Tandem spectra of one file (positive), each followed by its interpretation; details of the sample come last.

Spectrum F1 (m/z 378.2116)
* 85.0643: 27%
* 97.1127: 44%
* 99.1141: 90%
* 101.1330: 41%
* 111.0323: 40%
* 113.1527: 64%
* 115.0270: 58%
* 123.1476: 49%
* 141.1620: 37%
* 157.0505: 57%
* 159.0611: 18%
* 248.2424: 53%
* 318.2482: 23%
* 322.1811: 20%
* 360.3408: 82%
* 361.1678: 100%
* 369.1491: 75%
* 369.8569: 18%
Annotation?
Fragments with one fitting formula: 157.0505 C8H5N4+, 101.1330 C7H17+. Elutes at 344 s.

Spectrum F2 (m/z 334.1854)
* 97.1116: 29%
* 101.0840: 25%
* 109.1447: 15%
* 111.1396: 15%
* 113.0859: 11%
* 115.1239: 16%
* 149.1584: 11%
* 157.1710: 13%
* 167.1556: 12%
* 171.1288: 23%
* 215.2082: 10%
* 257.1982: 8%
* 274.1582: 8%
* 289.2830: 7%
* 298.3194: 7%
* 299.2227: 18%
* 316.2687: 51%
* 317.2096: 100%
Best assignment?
Best ion formula, uncertain: C15H28NO7+. A better scan would help confirm this. Much of the strong signal is not assigned to this ion. Elutes at 345 s.

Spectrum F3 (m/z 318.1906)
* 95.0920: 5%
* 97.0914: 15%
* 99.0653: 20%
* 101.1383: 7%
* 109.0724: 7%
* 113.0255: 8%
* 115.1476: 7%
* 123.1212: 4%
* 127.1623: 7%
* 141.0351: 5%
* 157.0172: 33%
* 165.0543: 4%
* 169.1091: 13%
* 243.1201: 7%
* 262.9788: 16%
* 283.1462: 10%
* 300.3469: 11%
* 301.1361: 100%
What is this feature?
The ion is C15H28NO6+. A better scan would help confirm this. Much of the strong signal is not assigned to this ion. Elutes at 346 s.

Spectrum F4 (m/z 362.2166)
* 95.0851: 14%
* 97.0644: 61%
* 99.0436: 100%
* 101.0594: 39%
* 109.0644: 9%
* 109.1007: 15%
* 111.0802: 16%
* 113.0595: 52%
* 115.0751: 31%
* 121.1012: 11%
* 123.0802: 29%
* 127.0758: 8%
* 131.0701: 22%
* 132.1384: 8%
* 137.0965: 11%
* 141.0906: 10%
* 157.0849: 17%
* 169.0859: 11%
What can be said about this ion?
Likely formula C17H28O7 ([M+NH4]+, ion C17H32NO7+). Elutes at 348 s.
Annotated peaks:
- 95.0851: C7H11+
- 97.0644: C6H9O+
- 99.0436: C5H7O2+
- 101.0594: C5H9O2+
- 109.0644: C7H9O+
- 109.1007: C8H13+
- 111.0802: C7H11O+
- 113.0595: C6H9O2+
- 115.0751: C6H11O2+
- 121.1012: C9H13+
- 123.0802: C8H11O+
- 127.0758: C7H11O2+
- 131.0701: C6H11O3+
- 137.0965: C9H13O+
- 141.0906: C8H13O2+
- 157.0849: C8H13O3+
- 169.0859: C9H13O3+

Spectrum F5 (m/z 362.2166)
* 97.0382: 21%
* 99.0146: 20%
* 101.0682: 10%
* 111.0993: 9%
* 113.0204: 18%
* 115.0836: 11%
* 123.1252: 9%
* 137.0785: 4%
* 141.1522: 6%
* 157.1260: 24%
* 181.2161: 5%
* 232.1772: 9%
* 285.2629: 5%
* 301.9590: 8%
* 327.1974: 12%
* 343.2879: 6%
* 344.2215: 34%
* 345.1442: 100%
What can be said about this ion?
The ion is C17H32NO7+. A better scan would help confirm this. Much of the strong signal is not assigned to this ion. Elutes at 348 s.

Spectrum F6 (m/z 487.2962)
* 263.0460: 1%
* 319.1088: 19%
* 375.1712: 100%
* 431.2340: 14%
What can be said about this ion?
Tentatively CC(C)(C)c1cc2c(c(C(C)(C)C)c1)OP(=O)(O)Oc1c(cc(C(C)(C)C)cc1C(C)(C)C)C2 (C29H43O4P, [M+H]+). Class: Organic phosphoric acids and derivatives. Elutes at 351 s.
Candidates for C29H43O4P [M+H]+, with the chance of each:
- CC(C)(C)c1cc2c(c(C(C)(C)C)c1)OP(=O)(O)Oc1c(cc(C(C)(C)C)cc1C(C)(C)C)C2 0.54
- CC(C)(C)c1ccc2c(C(C)(C)C)c1Cc1c(C(C)(C)C)ccc(c1C(C)(C)C)OP(=O)(O)O2 0.04
- COP1(=O)Oc2c(cc(C(C)(C)C)cc2C(C)(C)C)-c2cc(C(C)(C)C)cc(C(C)(C)C)c2O1 0.04
- CC(C)(C)c1cc2c(c(C(C)(C)C)c1)Cc1c(cc(C(C)(C)C)cc1C(C)(C)C)OP(=O)(O)O2 0.04
- none of these 0.34
Annotated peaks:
- 319.1088: C17H20O4P+
- 375.1712: C21H28O4P+
- 431.2340: C25H36O4P+

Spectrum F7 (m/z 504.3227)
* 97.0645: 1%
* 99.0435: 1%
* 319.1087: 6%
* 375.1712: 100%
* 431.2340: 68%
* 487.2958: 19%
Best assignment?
Best ion formula, uncertain: C29H47NO4P+. Elutes at 351 s.
Candidates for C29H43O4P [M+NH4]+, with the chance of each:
- CC(C)(C)c1cc2c(c(C(C)(C)C)c1)OP(=O)(O)Oc1c(cc(C(C)(C)C)cc1C(C)(C)C)C2 0.47
- none of these 0.53
Annotated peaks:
- 319.1087: C17H20O4P+
- 375.1712: C21H28O4P+
- 431.2340: C25H36O4P+
- 487.2958: C29H44O4P+

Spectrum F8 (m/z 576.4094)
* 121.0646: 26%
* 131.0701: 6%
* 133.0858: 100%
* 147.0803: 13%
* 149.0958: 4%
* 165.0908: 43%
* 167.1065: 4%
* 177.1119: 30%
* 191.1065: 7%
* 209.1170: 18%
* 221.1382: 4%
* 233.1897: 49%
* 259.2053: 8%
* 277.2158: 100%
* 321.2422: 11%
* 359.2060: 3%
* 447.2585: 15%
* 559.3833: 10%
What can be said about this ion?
Tentatively Anapoe-X-114, CC(C)(C)CC(C)(C)c1ccc(OCCOCCOCCOCCOCCOCCOCCOCCO)cc1 (C30H54O9, [M+NH4]+). Elutes at 352 s.
Candidates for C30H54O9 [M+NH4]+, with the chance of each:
- Anapoe-X-114, CC(C)(C)CC(C)(C)c1ccc(OCCOCCOCCOCCOCCOCCOCCOCCO)cc1 0.61
- none of these 0.39
Annotated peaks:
- 121.0646: C8H9O+
- 131.0701: C6H11O3+
- 133.0858: C6H13O3+
- 147.0803: C10H11O+
- 149.0958: C10H13O+
- 165.0908: C10H13O2+
- 177.1119: C8H17O4+
- 191.1065: C12H15O2+
- 209.1170: C12H17O3+
- 221.1382: C10H21O5+
- 233.1897: C16H25O+
- 259.2053: C18H27O+
- 277.2158: C18H29O2+
- 447.2585: C22H39O9+
- 559.3833: C30H55O9+

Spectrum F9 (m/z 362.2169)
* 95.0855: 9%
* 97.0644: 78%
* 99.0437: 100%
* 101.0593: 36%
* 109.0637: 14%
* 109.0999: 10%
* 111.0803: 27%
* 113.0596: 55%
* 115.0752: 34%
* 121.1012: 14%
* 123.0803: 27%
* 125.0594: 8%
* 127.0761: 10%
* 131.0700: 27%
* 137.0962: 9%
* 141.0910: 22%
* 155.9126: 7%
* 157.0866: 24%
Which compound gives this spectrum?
Likely formula C17H28O7 ([M+NH4]+, ion C17H32NO7+). Elutes at 357 s.
Annotated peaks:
- 95.0855: C7H11+
- 97.0644: C6H9O+
- 99.0437: C5H7O2+
- 101.0593: C5H9O2+
- 109.0637: C7H9O+
- 111.0803: C7H11O+
- 113.0596: C6H9O2+
- 115.0752: C6H11O2+
- 121.1012: C9H13+
- 123.0803: C8H11O+
- 125.0594: C7H9O2+
- 127.0761: C7H11O2+
- 131.0700: C6H11O3+
- 137.0962: C9H13O+
- 141.0910: C8H13O2+
- 157.0866: C8H13O3+

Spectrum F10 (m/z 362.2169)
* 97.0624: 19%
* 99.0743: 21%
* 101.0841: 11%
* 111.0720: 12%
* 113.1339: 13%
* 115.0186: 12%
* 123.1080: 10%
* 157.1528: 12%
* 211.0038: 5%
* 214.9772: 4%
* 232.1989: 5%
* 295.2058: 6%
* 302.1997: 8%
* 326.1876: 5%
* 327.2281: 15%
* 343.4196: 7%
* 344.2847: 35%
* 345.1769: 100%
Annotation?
The ion is C17H32NO7+. A better scan would help confirm this. Elutes at 358 s.

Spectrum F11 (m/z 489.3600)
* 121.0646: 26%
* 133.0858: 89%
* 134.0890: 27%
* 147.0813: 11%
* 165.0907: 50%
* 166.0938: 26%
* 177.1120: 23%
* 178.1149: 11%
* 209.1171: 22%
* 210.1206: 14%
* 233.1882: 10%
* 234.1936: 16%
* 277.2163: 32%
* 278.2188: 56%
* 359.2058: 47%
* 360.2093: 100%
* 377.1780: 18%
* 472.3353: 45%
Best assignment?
The ion is C26H50NO7+. The selected precursor is its M+1 isotope peak. Elutes at 368 s.

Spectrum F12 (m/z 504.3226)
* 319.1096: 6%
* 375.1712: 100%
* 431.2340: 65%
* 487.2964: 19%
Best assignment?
Best ion formula, uncertain: C29H47NO4P+. Elutes at 370 s.
Candidates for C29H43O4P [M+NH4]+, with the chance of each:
- CC(C)(C)c1cc2c(c(C(C)(C)C)c1)OP(=O)(O)Oc1c(cc(C(C)(C)C)cc1C(C)(C)C)C2 0.47
- none of these 0.53
Annotated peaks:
- 319.1096: C17H20O4P+
- 375.1712: C21H28O4P+
- 431.2340: C25H36O4P+
- 487.2964: C29H44O4P+

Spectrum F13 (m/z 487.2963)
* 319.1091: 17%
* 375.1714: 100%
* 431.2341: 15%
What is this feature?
Tentatively CC(C)(C)c1cc2c(c(C(C)(C)C)c1)OP(=O)(O)Oc1c(cc(C(C)(C)C)cc1C(C)(C)C)C2 (C29H43O4P, [M+H]+). Elutes at 371 s.
Candidates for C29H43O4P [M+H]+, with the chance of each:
- CC(C)(C)c1cc2c(c(C(C)(C)C)c1)OP(=O)(O)Oc1c(cc(C(C)(C)C)cc1C(C)(C)C)C2 0.53
- CC(C)(C)c1ccc2c(C(C)(C)C)c1Cc1c(C(C)(C)C)ccc(c1C(C)(C)C)OP(=O)(O)O2 0.04
- COP1(=O)Oc2c(cc(C(C)(C)C)cc2C(C)(C)C)-c2cc(C(C)(C)C)cc(C(C)(C)C)c2O1 0.04
- CC(C)(C)c1cc2c(c(C(C)(C)C)c1)Cc1c(cc(C(C)(C)C)cc1C(C)(C)C)OP(=O)(O)O2 0.04
- none of these 0.35
Annotated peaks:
- 319.1091: C17H20O4P+
- 375.1714: C21H28O4P+
- 431.2341: C25H36O4P+

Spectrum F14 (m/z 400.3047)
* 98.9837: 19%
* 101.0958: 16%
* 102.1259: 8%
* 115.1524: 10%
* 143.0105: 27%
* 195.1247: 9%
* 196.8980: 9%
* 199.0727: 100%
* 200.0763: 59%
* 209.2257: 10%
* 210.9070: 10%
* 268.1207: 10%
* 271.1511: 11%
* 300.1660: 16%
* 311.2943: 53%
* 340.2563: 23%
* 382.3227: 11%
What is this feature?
Best ion formula, uncertain: C22H42NO5+. A better scan would help confirm this. Elutes at 377 s.

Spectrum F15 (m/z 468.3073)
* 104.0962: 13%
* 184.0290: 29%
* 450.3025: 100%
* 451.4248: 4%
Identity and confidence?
Best ion formula, uncertain: C22H47NO7P+. A better scan would help confirm this. Elutes at 383 s.

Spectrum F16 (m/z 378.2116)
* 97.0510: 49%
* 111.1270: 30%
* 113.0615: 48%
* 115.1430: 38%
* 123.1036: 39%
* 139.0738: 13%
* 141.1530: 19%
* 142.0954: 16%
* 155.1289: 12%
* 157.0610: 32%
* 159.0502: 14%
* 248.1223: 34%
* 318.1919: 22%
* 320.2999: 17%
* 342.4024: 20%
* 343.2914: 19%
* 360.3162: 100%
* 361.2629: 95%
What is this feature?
Losses from the precursor: C2H4O2 to 318.1919. Fragments with one fitting formula: 155.1289 C7H15N4+. Elutes at 399 s.

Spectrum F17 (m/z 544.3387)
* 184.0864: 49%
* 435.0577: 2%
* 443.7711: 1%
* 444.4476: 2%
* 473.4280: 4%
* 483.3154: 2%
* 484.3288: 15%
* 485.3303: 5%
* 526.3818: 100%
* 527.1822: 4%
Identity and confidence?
The ion is C28H51NO7P+. A better scan would help confirm this. Much of the strong signal is not assigned to this ion. Elutes at 401 s.

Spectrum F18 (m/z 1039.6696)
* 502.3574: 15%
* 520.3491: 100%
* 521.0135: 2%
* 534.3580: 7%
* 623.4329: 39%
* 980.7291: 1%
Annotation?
Best ion formula, uncertain: C52H101N2O14P2+. A better scan would help confirm this. Much of the strong signal is not assigned to this ion. Elutes at 414 s.

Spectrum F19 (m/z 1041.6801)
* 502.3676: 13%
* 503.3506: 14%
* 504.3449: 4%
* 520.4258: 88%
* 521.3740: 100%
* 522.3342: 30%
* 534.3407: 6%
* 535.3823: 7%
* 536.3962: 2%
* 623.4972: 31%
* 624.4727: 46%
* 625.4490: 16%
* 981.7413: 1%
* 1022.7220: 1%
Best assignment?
Best ion formula, uncertain: C52H101N2O14P2+. The selected precursor is its M+2 isotope peak. Elutes at 415 s.

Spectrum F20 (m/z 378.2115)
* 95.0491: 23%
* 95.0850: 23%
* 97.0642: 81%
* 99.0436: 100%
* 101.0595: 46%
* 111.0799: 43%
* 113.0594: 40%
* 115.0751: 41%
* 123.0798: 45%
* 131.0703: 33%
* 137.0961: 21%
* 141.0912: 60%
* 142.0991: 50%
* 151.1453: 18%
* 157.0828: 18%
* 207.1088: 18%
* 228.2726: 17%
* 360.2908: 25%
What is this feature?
Ranked ion formulas (unconfirmed): C17H32NO8+, score 0.65. If right, neutral C17H28O8, [M+NH4]+. Under C17H32NO8+: peaks explained: 141.0912 C8H13O2+, 137.0961 C9H13O+, 131.0703 C6H11O3+, 123.0798 C8H11O+, 115.0751 C6H11O2+, 113.0594 C6H9O2+, 111.0799 C7H11O+, 101.0595 C5H9O2+, 99.0436 C5H7O2+, 97.0642 C6H9O+, 95.0850 C7H11+, 95.0491 C6H7O+. Elutes at 429 s.

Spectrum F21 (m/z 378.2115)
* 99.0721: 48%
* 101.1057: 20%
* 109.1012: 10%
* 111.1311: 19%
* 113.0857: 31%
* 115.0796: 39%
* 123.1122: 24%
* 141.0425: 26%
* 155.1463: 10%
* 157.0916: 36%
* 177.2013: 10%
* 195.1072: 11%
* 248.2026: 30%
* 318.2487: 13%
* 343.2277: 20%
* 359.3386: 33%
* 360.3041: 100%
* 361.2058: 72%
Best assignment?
Fragments with one fitting formula: 109.1012 C8H13+. Elutes at 429 s.

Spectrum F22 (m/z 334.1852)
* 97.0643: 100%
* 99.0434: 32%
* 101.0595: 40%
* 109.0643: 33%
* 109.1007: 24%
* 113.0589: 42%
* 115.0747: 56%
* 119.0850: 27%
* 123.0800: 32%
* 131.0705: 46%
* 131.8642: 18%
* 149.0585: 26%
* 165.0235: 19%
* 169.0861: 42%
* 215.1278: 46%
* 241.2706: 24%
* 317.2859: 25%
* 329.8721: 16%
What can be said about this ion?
Likely formula C15H24O7 ([M+NH4]+, ion C15H28NO7+). A better scan would help confirm this. Elutes at 430 s.
Annotated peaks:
- 97.0643: C6H9O+
- 99.0434: C5H7O2+
- 101.0595: C5H9O2+
- 109.0643: C7H9O+
- 109.1007: C8H13+
- 113.0589: C6H9O2+
- 115.0747: C6H11O2+
- 119.0850: C9H11+
- 123.0800: C8H11O+
- 131.0705: C6H11O3+
- 149.0585: C9H9O2+
- 169.0861: C9H13O3+
- 215.1278: C11H19O4+

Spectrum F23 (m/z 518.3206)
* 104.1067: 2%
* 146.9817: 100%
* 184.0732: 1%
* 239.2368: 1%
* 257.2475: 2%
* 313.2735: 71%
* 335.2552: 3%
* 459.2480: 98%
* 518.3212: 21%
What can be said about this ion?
Tentatively the lipid LPC 16:0 (C24H50NO7P, [M+Na]+). Elutes at 435 s.
Annotated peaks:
- 146.9817: C2H5NaO4P+
- 313.2735: C19H37O3+
- 459.2480: C21H41NaO7P+
- 518.3212: C24H50NNaO7P+ precursor

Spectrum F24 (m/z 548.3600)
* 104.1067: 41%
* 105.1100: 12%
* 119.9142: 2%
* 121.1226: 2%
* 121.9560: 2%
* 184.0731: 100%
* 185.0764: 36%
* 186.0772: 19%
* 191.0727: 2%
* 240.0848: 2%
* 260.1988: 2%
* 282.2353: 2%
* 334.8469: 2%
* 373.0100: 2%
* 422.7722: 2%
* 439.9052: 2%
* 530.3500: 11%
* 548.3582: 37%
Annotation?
Tentatively the lipid LPC 20:3 (C28H52NO7P, [M+H]+). The selected precursor is its M+2 isotope peak. Elutes at 440 s.

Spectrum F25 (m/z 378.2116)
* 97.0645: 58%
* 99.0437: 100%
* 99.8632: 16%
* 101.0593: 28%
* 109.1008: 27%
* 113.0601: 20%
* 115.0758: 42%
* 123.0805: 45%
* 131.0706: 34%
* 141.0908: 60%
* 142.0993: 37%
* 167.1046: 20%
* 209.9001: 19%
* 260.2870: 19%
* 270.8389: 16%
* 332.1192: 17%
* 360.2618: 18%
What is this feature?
Best ion formula, uncertain: C17H32NO8+. The call may need more than this one scan. Elutes at 443 s.
Annotated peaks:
- 97.0645: C6H9O+
- 99.0437: C5H7O2+
- 101.0593: C5H9O2+
- 109.1008: C8H13+
- 113.0601: C6H9O2+
- 115.0758: C6H11O2+
- 123.0805: C8H11O+
- 131.0706: C6H11O3+
- 141.0908: C8H13O2+

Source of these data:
Mass spectrometer: LTQ Velos ETD
Study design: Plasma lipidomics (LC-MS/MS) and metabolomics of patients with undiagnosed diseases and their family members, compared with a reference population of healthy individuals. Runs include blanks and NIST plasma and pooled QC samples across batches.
Method: LC-MS/MS lipidomics, positive mode
Run type: pooled QC
Data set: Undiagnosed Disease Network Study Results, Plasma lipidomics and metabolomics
